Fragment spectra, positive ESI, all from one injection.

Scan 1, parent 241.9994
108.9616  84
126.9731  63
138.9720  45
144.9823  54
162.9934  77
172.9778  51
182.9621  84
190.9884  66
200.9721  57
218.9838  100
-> Reads as inorganic or metal-containing ion. RT 13 s.

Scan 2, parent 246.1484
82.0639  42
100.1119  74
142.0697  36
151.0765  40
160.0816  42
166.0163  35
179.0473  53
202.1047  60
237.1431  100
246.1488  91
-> Tentative composition C15H20NO2+. A better scan would help confirm this. Much of the strong signal is not assigned to this ion. RT 117 s.

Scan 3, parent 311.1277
148.0063  9
179.0476  10
249.1565  23
265.1223  85 C18H17O2+ (CH2O2 lost)
266.1271  17
283.1325  100 C18H19O3+ (CO lost)
284.1353  14
301.1427  77
302.1453  10
311.1300  22 precursor
-> Tentative composition C19H19O4+. RT 119 s.

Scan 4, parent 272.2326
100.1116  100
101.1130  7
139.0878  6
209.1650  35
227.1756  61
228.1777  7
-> Fragments with one fitting formula: 100.1116 C6H14N+. Ranked ion formulas (unconfirmed): C14H30N3O2+ (score 0.10, explains 67%). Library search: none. RT 122 s.

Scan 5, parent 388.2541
89.0594  96 C4H9O2+
90.0632  4
133.0854  100 C6H13O3+
134.0885  6
177.1114  30 C8H17O4+
183.0772  5
205.0904  30
327.2006  5 C14H31O8+ (C2H7NO lost)
371.2281  11 C16H35O9+ (NH3 lost)
-> [M+NH4]+ of C16H34O9, probably Octaethylene glycol, OCCOCCOCCOCCOCCOCCOCCOCCO. Likely class: Organooxygen compounds. RT 179 s.
Possible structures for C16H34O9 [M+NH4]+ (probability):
88% Octaethylene glycol, OCCOCCOCCOCCOCCOCCOCCOCCO
12% something else

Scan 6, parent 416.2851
89.0594  71 C4H9O2+
133.0853  100 C6H13O3+
175.0554  16
177.1115  43 C8H17O4+
193.0633  25
195.0605  13
221.1373  8 C10H21O5+
371.2272  49 C16H35O9+ (C2H7N lost)
372.2279  10
395.1884  12
-> Ion C18H42NO9+, likely [M+NH4]+ of C18H38O9; structure open. Likely class: Organooxygen compounds. RT 179 s.
Possible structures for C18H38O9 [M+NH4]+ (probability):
41% 3,6,9,12,15,18,21,24-octaoxahexacosan-1-ol, CCOCCOCCOCCOCCOCCOCCOCCOCCO
59% something else

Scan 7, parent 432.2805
89.0595  58 C4H9O2+
133.0855  100 C6H13O3+
134.0889  7
177.1115  36 C8H17O4+
221.1380  7 C10H21O5+
227.1036  7
415.2536  15 C18H39O10+ (NH3 lost)
-> [M+NH4]+ of C18H38O10, probably Nonaethylene glycol, OCCOCCOCCOCCOCCOCCOCCOCCOCCO. Likely class: Organooxygen compounds. RT 186 s.
Possible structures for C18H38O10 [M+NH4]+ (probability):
87% Nonaethylene glycol, OCCOCCOCCOCCOCCOCCOCCOCCOCCO
13% something else

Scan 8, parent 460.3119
89.0594  54 C4H9O2+
133.0852  100 C6H13O3+
175.0540  8
177.1111  43 C8H17O4+
193.0638  19
221.1375  10 C10H21O5+
415.2541  31 C18H39O10+ (C2H7N lost)
416.2548  9
439.2131  9
460.3093  14 precursor
-> Tentatively PEG-10EO, CCOCCOCCOCCOCCOCCOCCOCCOCCOCCO (C20H42O10, [M+NH4]+). Likely class: Organooxygen compounds. RT 187 s.
Possible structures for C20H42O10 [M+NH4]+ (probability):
52% PEG-10EO, CCOCCOCCOCCOCCOCCOCCOCCOCCOCCO
48% something else

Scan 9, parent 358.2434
89.0594  56 C4H9O2+
100.1121  5
103.0748  100 C5H11O2+
133.0855  57 C6H13O3+
147.1002  29
177.1104  14
213.1955  10
322.2475  14
340.2588  17
341.2168  7 C15H33O8+ (NH3 lost)
-> Tentatively COCCOCCOCCOCCOCCOCCOCCO (C15H32O8, [M+NH4]+). A better scan would help confirm this. RT 189 s.
Possible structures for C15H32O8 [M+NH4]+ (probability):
70% COCCOCCOCCOCCOCCOCCOCCO
30% something else

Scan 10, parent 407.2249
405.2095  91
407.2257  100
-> Tentative composition C17H36NaO9+. This ion alone may not settle the call. RT 192 s.

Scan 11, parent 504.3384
89.0592  52 C4H9O2+
133.0851  100 C6H13O3+
177.1115  56 C8H17O4+
193.0642  9 C14H9O+
195.0611  6
221.1381  11 C10H21O5+
459.2787  33 C20H43O11+ (C2H7N lost)
460.2851  11
483.2374  6
504.3385  21 precursor
-> Tentatively CCOCCOCCOCCOCCOCCOCCOCCOCCOCCOCCO (C22H46O11, [M+NH4]+). Likely class: Organooxygen compounds. RT 194 s.
Possible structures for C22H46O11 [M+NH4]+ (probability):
61% CCOCCOCCOCCOCCOCCOCCOCCOCCOCCOCCO
3% OCCOCCOCCOCCOCCCCOCCOCCOCCOCCOCCO
36% something else

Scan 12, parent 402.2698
89.0596  65 C4H9O2+
103.0748  100 C5H11O2+
104.0795  8
133.0855  62 C6H13O3+
147.1008  27 C7H15O3+
177.1119  17 C8H17O4+
385.2412  7 C17H37O9+ (NH3 lost)
-> [M+NH4]+ of C17H36O9, probably COCCOCCOCCOCCOCCOCCOCCOCCO. Likely class: Organooxygen compounds. RT 198 s.
Possible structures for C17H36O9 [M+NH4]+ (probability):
77% COCCOCCOCCOCCOCCOCCOCCOCCO
23% something else

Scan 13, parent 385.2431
87.0458  9
89.0592  100 C4H9O2+
103.0750  86 C5H11O2+
133.0848  47 C6H13O3+
147.1002  13
177.1124  6 C8H17O4+
-> Tentatively COCCOCCOCCOCCOCCOCCOCCOCCO (C17H36O9, [M+H]+). Likely class: Organooxygen compounds. RT 199 s.
Possible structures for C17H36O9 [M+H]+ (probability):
67% COCCOCCOCCOCCOCCOCCOCCOCCO
33% something else

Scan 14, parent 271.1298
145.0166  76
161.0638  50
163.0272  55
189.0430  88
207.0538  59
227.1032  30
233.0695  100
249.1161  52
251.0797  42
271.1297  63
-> Reads as calcium adduct ion (CaC9H24N2O3Na+). RT 200 s.

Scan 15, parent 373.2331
100.1122  30 C6H14N+
111.0451  9
128.0699  18 C6H10NO2+
140.0679  11
182.1540  99 C11H20NO+
183.1568  15
192.1361  9
210.1478  100 C12H20NO2+
211.1530  11
228.1608  17
-> [M+H]+ of C18H32N2O6, probably O=C(O)CCCCC(=O)NCCCCCCNC(=O)CCCCC(=O)O. RT 203 s.
Possible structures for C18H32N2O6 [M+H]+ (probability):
78% O=C(O)CCCCC(=O)NCCCCCCNC(=O)CCCCC(=O)O
22% something else

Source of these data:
Source given for the study: Marine Sediment
MS platform: impact
Material: marine reef sediment
Method: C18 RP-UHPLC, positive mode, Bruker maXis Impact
Extract: 50% methanol
Data set: SEED Sediment Samples Dec 2018
Keywords: Marine Sediment, Reef, Soil
